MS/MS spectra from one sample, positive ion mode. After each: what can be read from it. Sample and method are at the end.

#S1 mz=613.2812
{"msms": [[120.081,31],[126.022,79,"C2H8NO3S+"],[199.151,42,"C12H23S+"],[208.063,76],[209.134,60,"C16H17+"],[213.164,45,"C16H21+"],[227.143,89,"C16H19O+"],[255.177,32],[319.242,119],[337.253,340],[338.255,93],[352.159,31],[462.266,1000],[463.269,245],[464.267,57],[480.276,149],[481.277,52],[498.285,32],[499.289,33]]}
What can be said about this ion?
[M+NH4]+ of C26H45NO10S2; a weak lead is 3-Sulfocholyltaurine, CC(CCC(=O)NCCS(=O)(=O)O)C1CCC2C3C(O)CC4CC(OS(=O)(=O)O)CCC4(C)C3CC(O)C12C or something close to it. tR 129 s.
Structure candidates for C26H45NO10S2 [M+NH4]+, most likely first: 0.28 3-Sulfocholyltaurine, CC(CCC(=O)NCCS(=O)(=O)O)C1CCC2C3C(O)CC4CC(OS(=O)(=O)O)CCC4(C)C3CC(O)C12C | 0.14 CC(CCC(=O)NCCS(=O)(=O)O)C1CCC2C3C(OS(=O)(=O)O)CC4CC(O)CCC4(C)C3CC(O)C12C | 0.03 CC(CCC(=O)NCCS(=O)(=O)O)C1CCC2C3C(O)CC4CC(O)CCC4(C)C3CC(OS(=O)(=O)O)C12C (in silico) | 0.55 something else

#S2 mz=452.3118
{"msms": [[83.061,60,"C4H7N2+"],[87.046,56],[95.059,139],[107.087,85],[110.071,967,"C5H8N3+"],[112.087,87,"C5H10N3+"],[119.084,55],[120.082,122],[130.089,55],[132.086,54],[139.036,53],[151.119,52],[156.078,690],[158.097,57,"C11H12N+"],[159.117,82,"C12H15+"],[163.078,54],[170.077,51,"C3H12N3O5+"],[171.117,64,"C13H15+"],[175.047,51],[180.102,70,"C10H14NO2+"],[197.127,61],[200.099,54],[201.131,51],[201.169,54],[241.172,57],[262.180,53,"C16H24NO2+"],[272.206,55],[288.156,71,"C12H22N3O5+"],[406.306,416,"C23H40N3O3+ (loss of CH2O2)"],[407.307,141],[408.313,75],[432.274,90],[433.274,53],[449.297,66],[450.294,87],[452.311,1000,"C24H42N3O5+ precursor"]]}
Which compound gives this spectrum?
Ion C24H42N3O5+, likely [M+H]+ of C24H41N3O5; structure open. tR 136 s.
Structure candidates for C24H41N3O5 [M+H]+, most likely first: 0.11 O=C(O)CCCCCCCCCCCCCCCCC(=O)NC(Cc1cnc[nH]1)C(=O)O (in silico) | 0.89 something else

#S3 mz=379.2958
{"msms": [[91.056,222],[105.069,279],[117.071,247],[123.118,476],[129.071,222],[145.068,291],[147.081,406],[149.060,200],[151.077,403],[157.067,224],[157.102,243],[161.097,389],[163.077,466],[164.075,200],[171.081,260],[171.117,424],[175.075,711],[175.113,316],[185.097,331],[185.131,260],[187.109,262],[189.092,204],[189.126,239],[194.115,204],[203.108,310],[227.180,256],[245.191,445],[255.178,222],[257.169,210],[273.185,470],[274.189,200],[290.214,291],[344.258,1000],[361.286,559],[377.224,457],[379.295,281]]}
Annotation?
Mass differences fit H2O to 361.286, H2O + NH3 to 344.258. By mass alone: 171.117 C13H15+, 157.102 C12H13+, 129.071 C10H9+, 105.069 C8H9+. Candidate ion formulas, none certain: C22H39N2O3+ (score 0.50, explains 56%). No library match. tR 148 s.

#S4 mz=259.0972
{"msms": [[91.053,84],[93.071,132,"C7H9+"],[103.054,156,"C8H7+"],[107.049,71,"C7H7O+"],[109.063,76],[119.050,239,"C8H7O+"],[120.056,57],[121.065,1000,"C8H9O+"],[122.037,34],[122.069,107],[131.050,30],[137.023,166,"C7H5O3+"],[137.060,329,"C8H9O2+"],[138.062,40],[147.044,76,"C9H7O2+"],[149.061,218,"C9H9O2+"],[157.065,33],[165.057,36],[195.078,44],[198.068,32],[213.089,138],[214.096,44],[226.060,90],[241.091,34]]}
Annotation?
[M+H]+ of C15H14O4; a weak lead is O-Desmethylangolensin, CC(C(=O)c1ccc(O)cc1O)c1ccc(O)cc1 or something close to it. A better scan would help confirm this. tR 151 s.
Structure candidates for C15H14O4 [M+H]+, most likely first: 0.42 O-Desmethylangolensin, CC(C(=O)c1ccc(O)cc1O)c1ccc(O)cc1 | 0.03 Ononetin, COc1ccc(CC(=O)c2ccc(O)cc2O)cc1 | 0.55 something else

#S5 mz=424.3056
{"msms": [[107.086,75,"C8H11+"],[119.085,106,"C9H11+"],[121.101,81,"C9H13+"],[123.080,75,"C8H11O+"],[131.086,82,"C10H11+"],[133.101,136,"C10H13+"],[135.117,163,"C10H15+"],[145.101,136,"C11H13+"],[147.117,165,"C11H15+"],[157.101,131,"C12H13+"],[159.117,195,"C12H15+"],[161.133,96,"C12H17+"],[163.113,100,"C11H15O+"],[171.117,82,"C13H15+"],[173.132,135,"C13H17+"],[175.112,169,"C12H15O+"],[177.128,167,"C12H17O+"],[183.119,100],[185.132,88,"C14H17+"],[189.128,110,"C13H17O+"],[195.138,144,"C12H19O2+"],[207.139,73,"C13H19O2+"],[211.149,101,"C16H19+"],[213.164,76,"C16H21+"],[229.158,96,"C16H21O+"],[325.252,75,"C23H33O+ (loss of CH9NO4)"],[335.236,341,"C24H31O+ (loss of H11NO4)"],[336.238,92],[343.264,78,"C23H35O2+ (loss of CH7NO3)"],[353.247,524,"C24H33O2+ (loss of H9NO3)"],[354.250,132],[355.261,113],[371.258,360,"C24H35O3+ (loss of 2 H2O + NH3)"],[372.261,148],[389.268,1000,"C24H37O4+ (loss of H2O + NH3)"],[390.271,254]]}
Which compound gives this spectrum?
Ion C24H42NO5+, likely [M+NH4]+ of C24H38O5; structure open. Class: Steroids and steroid derivatives. tR 160 s.
Structure candidates for C24H38O5 [M+NH4]+, most likely first: 0.15 CC(CCC(=O)O)C1CCC2C3C(O)C(=O)C4CC(O)CCC4(C)C3CCC12C | 0.04 CC(CCC(=O)O)C1CCC2C3OC(=O)CC4CC(O)CCC4(C)C3CCC12C | 0.04 2beta,3beta-Dihydroxy-6-oxo-5alpha-cholan-24-oic Acid, CC(CCC(=O)O)C1CCC2C3CC(=O)C4CC(O)C(O)CC4(C)C3CCC12C | 0.77 something else

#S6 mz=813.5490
{"msms": [[85.029,97,"C4H5O2+"],[97.029,125,"C5H5O2+"],[109.029,152,"C6H5O2+"],[115.038,54,"C5H7O3+"],[123.121,52],[127.038,205],[133.103,51],[135.116,68],[145.050,489,"C6H9O4+"],[149.133,82,"C11H17+"],[159.118,50],[161.133,61,"C12H17+"],[169.050,52,"C8H9O4+"],[173.131,71],[175.148,72,"C13H19+"],[177.162,50],[187.061,248,"C8H11O5+"],[187.149,49,"C14H19+"],[189.164,95,"C14H21+"],[201.164,81,"C15H21+"],[203.181,70],[205.072,1000,"C8H13O6+"],[206.073,102],[207.174,97,"C14H23O+"],[219.175,72,"C15H23O+"],[233.191,63,"C16H25O+"],[263.199,65],[381.312,55],[389.271,65,"C24H37O4+"],[409.347,52,"C29H45O+"],[421.349,200,"C30H45O+"],[422.348,72],[439.358,252,"C30H47O2+"],[440.359,96],[457.366,260,"C30H49O3+"],[458.371,105]]}
Which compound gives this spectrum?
Ion formula C48H77O10+; adduct and structure open. A better scan would help confirm this. tR 162 s.
Structure candidates for C24H38O5 [2M+H]+, most likely first: 0.30 3-alpha-7-beta-12-keto, CC(CCC(=O)O)C1CCC2C3C(O)CC4CC(O)CCC4(C)C3CC(=O)C12C | 0.70 something else

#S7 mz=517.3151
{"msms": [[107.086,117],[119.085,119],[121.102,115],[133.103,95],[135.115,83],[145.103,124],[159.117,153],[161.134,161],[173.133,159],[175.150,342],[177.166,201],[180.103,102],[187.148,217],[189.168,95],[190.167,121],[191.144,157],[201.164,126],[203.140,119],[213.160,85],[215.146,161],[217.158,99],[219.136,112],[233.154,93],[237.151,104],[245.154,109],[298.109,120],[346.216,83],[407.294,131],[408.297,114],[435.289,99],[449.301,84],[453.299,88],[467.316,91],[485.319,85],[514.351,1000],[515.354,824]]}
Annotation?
Ion formula C30H45O7+; adduct and structure open. A better scan would help confirm this. Much of the strong signal is not assigned to this ion. tR 165 s.

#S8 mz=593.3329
{"msms": [[124.076,58,"C7H10NO+"],[180.103,1000,"C10H14NO2+"],[181.106,100],[303.170,249,"C17H23N2O3+"],[304.173,64],[343.164,78,"C19H23N2O4+"],[344.171,51],[468.248,36]]}
Identity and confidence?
[M+H]+ of C33H44N4O6; best candidate, uncertain: Urobilinogen, CCC1=C(C)C(Cc2[nH]c(Cc3[nH]c(CC4NC(=O)C(C)=C4CC)c(C)c3CCC(=O)O)c(CCC(=O)O)c2C)NC1=O. tR 169 s.
Structure candidates for C33H44N4O6 [M+H]+, most likely first: 0.65 Urobilinogen, CCC1=C(C)C(Cc2[nH]c(Cc3[nH]c(CC4NC(=O)C(C)=C4CC)c(C)c3CCC(=O)O)c(CCC(=O)O)c2C)NC1=O | 0.06 CCC1=C(C)C(Cc2[nH]c(Cc3[nH]c(CC4NC(=O)C(CC)=C4C)c(C)c3CCC(=O)O)c(CCC(=O)O)c2C)NC1=O | 0.29 something else

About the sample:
Source: Mus musculus
Instrument: impact
This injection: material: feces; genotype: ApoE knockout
Project: ApoE-Knockout Mice Hypoxia Antibiotics
MassIVE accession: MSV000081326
